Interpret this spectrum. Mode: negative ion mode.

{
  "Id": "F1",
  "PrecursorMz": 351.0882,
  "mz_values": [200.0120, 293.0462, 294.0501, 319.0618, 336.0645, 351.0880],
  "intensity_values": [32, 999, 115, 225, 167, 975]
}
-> Best ion formula, uncertain: C20H15O6-. CE 27.5.
Annotated peaks: 351.0880: precursor; 336.0645: C19H12O6-•; 319.0618: C19H11O5- (loss of CH4O); 293.0462: C17H9O5- (loss of C3H6O)

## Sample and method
Organism listed for the study: Ormosia hosiei
MS platform: Q Exactive
Title: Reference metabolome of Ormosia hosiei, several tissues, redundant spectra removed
